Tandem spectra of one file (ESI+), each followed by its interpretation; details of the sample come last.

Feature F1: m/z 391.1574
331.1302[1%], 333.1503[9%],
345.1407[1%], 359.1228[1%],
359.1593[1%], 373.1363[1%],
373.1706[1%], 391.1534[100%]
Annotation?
Ion C15H28NaO10+, likely [M+Na]+ of C15H28O10; structure open. A better scan would help confirm this. Observed at 3.7 min.
Possible structures for C15H28O10 [M+Na]+ (probability): COC(=O)COCCOCCOCCOCCOCCOCC(=O)O (35%); other (65%)
Peaks: 333.1503 C13H26NaO8+; 391.1534 precursor

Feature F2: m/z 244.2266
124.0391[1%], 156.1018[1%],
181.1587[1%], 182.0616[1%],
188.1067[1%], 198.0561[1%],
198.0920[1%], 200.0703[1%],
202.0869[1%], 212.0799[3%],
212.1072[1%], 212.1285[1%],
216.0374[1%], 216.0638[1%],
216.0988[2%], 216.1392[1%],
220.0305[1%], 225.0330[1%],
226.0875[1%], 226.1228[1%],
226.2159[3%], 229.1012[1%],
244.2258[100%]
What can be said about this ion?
Ion C14H30NO2+, likely [M+H]+ of C14H29NO2; structure open. Observed at 4.4 min.

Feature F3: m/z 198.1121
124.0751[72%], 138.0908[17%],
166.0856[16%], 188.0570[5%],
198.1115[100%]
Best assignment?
Ion C10H16NO3+, likely [M+H]+ of C10H15NO3; structure open. Observed at 4.4 min.
Peaks: 124.0751 C7H10NO+; 138.0908 C8H12NO+; 166.0856 C9H12NO2+; 198.1115 precursor

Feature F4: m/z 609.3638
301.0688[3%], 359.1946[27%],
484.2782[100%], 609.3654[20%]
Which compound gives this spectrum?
Ranked ion formulas (unconfirmed): C34H49N4O6+ (86% of fragment height). Observed at 6.0 min.

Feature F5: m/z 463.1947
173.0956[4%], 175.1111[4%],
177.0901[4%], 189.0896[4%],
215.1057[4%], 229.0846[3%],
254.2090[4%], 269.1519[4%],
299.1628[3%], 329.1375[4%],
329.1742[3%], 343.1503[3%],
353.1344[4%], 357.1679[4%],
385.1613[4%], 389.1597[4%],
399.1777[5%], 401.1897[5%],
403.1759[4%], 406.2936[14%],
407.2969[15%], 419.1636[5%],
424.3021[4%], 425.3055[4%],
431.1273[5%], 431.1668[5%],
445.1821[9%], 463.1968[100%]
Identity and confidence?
Precursor loses H2O to 445.1821, CH4O to 431.1668, CH2O2 + H2O to 399.1777. Observed at 6.0 min.

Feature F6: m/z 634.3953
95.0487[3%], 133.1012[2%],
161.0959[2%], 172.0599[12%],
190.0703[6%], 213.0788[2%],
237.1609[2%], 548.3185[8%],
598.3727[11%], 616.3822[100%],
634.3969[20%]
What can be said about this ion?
Ion C35H56NO9+, likely [M+H]+ of C35H55NO9; structure open. Observed at 6.2 min.
Peaks: 172.0599 C7H10NO4+; 190.0703 C7H12NO5+; 548.3185 C30H46NO8+; 616.3822 C35H54NO8+; 634.3969 precursor

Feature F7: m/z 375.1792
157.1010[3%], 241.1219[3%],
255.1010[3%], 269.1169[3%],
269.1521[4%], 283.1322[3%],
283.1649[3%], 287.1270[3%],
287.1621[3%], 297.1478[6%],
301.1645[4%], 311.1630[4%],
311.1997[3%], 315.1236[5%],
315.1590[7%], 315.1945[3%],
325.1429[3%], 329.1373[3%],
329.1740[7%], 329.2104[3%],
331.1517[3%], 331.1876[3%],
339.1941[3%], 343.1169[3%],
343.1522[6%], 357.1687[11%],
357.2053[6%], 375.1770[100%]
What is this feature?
Ion C21H27O6+, likely [M+H]+ of C21H26O6; structure open. Observed at 6.9 min.
Peaks: 157.1010 C12H13+; 241.1219 C16H17O2+; 255.1010 C16H15O3+; 269.1521 C18H21O2+; 283.1322 C18H19O3+; 287.1270 C17H19O4+; 287.1621 C18H23O3+; 297.1478 C19H21O3+; 311.1630 C20H23O3+; 329.1373 C19H21O5+; 329.1740 C20H25O4+; 331.1517 C19H23O5+; 331.1876 C20H27O4+; 343.1522 C20H23O5+; 357.1687 C21H25O5+; 375.1770 precursor

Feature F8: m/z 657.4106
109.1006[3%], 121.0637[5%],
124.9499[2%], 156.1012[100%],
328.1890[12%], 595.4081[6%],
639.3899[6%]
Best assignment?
Best ion formula, uncertain: C37H57N2O8+. Observed at 7.2 min.
Peaks: 121.0637 C8H9O+; 156.1012 C8H14NO2+; 328.1890 C20H26NO3+; 595.4081 C36H55N2O5+

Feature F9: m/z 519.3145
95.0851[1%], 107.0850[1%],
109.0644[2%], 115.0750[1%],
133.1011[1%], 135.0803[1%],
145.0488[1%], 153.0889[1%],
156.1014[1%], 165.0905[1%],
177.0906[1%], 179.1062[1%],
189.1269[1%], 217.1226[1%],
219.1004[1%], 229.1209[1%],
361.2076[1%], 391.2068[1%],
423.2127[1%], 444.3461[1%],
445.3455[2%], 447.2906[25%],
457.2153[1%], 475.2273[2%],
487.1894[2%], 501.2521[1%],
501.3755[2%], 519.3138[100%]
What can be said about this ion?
Ion C24H48NaO10+, likely [M+Na]+ of C24H48O10; structure open. A better scan would help confirm this. Observed at 7.2 min.
Possible structures for C24H48O10 [M+Na]+ (probability): CCCCCCCOCCOCCOCCOCCOCCOCCOCCOCCC(=O)O (28%); CC(O)COC(C)COC(C)COC(C)COC(C)COC(C)COC(C)COCCC(=O)O (4%); other (68%)
Peaks: 107.0850 C8H11+; 109.0644 C7H9O+; 133.1011 C10H13+; 135.0803 C9H11O+; 179.1062 C11H15O2+; 447.2906 C21H44NaO8+; 519.3138 precursor

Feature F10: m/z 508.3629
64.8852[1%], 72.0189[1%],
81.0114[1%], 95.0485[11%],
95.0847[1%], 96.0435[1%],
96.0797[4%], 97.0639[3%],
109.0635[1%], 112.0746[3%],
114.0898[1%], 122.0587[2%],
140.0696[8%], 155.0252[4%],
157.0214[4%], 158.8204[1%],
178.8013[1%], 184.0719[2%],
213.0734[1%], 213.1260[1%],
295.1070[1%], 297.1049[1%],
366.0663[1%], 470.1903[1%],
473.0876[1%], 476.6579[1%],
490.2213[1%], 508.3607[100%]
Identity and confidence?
Best ion formula, uncertain: C29H50NO6+. Another ion of the same compound would help confirm this. Observed at 7.3 min.
Peaks: 95.0485 C6H7O+; 95.0847 C7H11+; 96.0435 C5H6NO+; 96.0797 C6H10N+; 97.0639 C6H9O+; 109.0635 C7H9O+; 112.0746 C6H10NO+; 114.0898 C6H12NO+; 122.0587 C7H8NO+; 140.0696 C7H10NO2+; 184.0719 C9H12O4+•; 213.1260 C15H17O+; 508.3607 precursor

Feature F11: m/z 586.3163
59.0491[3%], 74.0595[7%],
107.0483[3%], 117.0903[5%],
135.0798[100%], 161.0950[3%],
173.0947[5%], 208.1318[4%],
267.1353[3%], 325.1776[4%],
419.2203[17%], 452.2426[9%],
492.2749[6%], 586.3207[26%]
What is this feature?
Best ion formula, uncertain: C36H44NO6+. Likely class: Benzene and substituted derivatives. Observed at 7.8 min.
Peaks: 74.0595 C3H8NO+; 117.0903 C6H13O2+; 135.0798 C9H11O+; 173.0947 C12H13O+; 325.1776 C21H25O3+; 419.2203 C27H31O4+

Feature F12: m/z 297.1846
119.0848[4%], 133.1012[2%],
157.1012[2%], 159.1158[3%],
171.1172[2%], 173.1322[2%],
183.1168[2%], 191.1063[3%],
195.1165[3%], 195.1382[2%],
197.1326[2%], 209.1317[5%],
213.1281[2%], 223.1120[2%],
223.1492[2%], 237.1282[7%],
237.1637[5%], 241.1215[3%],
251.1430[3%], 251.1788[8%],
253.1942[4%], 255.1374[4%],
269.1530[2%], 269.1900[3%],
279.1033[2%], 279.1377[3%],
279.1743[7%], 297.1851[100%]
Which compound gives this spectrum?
Composition C20H25O2+; not identified further. Observed at 8.0 min.

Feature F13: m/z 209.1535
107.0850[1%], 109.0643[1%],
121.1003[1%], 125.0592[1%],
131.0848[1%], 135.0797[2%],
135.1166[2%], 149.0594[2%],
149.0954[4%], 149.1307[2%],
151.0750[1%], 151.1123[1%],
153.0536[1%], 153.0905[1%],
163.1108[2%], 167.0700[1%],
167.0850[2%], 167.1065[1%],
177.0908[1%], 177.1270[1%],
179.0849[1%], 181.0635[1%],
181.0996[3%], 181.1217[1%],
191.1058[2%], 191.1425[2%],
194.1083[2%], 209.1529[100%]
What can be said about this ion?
Ion C13H21O2+, likely [M+H]+ of C13H20O2; structure open. Observed at 8.0 min.
Peaks: 107.0850 C8H11+; 109.0643 C7H9O+; 121.1003 C9H13+; 125.0592 C7H9O2+; 131.0848 C10H11+; 135.0797 C9H11O+; 135.1166 C10H15+; 149.0954 C10H13O+; 149.1307 C11H17+; 151.0750 C9H11O2+; 153.0905 C9H13O2+; 163.1108 C11H15O+; 167.1065 C10H15O2+; 177.1270 C12H17O+; 181.1217 C11H17O2+; 191.1425 C13H19O+; 209.1529 precursor

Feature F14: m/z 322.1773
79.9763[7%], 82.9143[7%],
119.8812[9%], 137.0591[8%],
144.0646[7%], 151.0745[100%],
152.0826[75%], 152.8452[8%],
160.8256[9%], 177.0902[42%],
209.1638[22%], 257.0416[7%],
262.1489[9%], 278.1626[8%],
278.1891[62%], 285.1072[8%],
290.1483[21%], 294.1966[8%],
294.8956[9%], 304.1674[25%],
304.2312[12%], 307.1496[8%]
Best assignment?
Small ions: 151.0745 C9H11O2+, 144.0646 C6H10NO3+, 137.0591 C8H9O2+. Observed at 9.3 min.

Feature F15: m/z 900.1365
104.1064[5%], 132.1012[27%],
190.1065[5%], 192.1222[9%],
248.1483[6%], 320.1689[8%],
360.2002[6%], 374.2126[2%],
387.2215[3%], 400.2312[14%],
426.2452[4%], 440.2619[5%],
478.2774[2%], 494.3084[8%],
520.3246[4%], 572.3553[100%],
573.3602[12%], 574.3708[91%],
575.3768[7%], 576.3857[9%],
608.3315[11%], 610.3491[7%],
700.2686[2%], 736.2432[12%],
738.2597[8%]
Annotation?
Small ions: 132.1012 C6H14NO2+, 104.1064 C5H14NO+. Observed at 9.3 min.

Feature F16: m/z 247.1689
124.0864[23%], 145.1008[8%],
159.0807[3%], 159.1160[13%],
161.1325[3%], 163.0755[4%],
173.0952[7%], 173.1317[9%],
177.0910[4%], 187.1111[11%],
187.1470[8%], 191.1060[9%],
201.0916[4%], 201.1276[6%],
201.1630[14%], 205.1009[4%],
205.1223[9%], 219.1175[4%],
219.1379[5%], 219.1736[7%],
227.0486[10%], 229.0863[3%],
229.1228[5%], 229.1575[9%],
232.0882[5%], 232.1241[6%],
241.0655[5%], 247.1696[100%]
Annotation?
The ion at 124.0864 would be the monomer if this is a proton-bound dimer. Precursor loses H2O to 229.1575, C3H6 to 205.1223, CH2O2 to 201.1630, C4H8 to 191.1060. Small ions: 173.1317 C13H17+, 159.1160 C12H15+, 145.1008 C11H13+. Observed at 9.4 min.

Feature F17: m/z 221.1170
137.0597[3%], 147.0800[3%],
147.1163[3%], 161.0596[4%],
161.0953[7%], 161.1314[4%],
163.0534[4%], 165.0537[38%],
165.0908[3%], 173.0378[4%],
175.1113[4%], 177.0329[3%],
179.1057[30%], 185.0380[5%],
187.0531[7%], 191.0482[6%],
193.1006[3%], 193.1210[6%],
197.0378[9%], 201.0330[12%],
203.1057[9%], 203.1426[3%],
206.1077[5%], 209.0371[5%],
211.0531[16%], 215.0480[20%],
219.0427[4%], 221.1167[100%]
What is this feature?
Composition C13H17O3+; not identified further. Observed at 9.5 min.

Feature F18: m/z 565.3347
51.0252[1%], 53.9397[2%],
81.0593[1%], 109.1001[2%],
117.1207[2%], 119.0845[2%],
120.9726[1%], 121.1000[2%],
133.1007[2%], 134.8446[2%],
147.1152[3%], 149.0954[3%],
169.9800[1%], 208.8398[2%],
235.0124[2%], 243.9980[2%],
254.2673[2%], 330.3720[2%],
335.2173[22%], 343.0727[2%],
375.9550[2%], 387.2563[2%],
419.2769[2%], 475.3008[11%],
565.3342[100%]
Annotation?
Ion C29H50NaO9+, likely [M+Na]+ of C29H50O9; structure open. A better scan would help confirm this. Observed at 9.9 min.
Peaks: 109.1001 C8H13+; 119.0845 C9H11+; 121.1000 C9H13+; 133.1007 C10H13+; 147.1152 C11H15+; 149.0954 C10H13O+; 335.2173 C18H32NaO4+; 419.2769 C25H39O5+; 475.3008 C26H44NaO6+; 565.3342 precursor

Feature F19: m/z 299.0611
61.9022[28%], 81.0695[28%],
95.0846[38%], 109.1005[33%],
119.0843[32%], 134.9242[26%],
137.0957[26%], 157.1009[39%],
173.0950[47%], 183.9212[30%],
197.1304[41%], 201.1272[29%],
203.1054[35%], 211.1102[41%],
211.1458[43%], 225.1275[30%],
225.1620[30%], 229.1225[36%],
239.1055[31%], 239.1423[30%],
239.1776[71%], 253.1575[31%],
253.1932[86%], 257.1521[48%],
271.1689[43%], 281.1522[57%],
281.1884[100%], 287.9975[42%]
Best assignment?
Small ions: 95.0846 C7H11+, 81.0695 C6H9+. Observed at 10.3 min.

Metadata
Source given for the study: environmental samples
Mass spectrometer: LTQ Orbitrap Elite
Extract: PPL solid-phase extraction
Method: LC-MS/MS positive mode, LTQ Orbitrap Elite
Material: seawater or river water
Latitude and longitude as deposited: 32.63 N, 117.14 W
Setting: surf zone
Data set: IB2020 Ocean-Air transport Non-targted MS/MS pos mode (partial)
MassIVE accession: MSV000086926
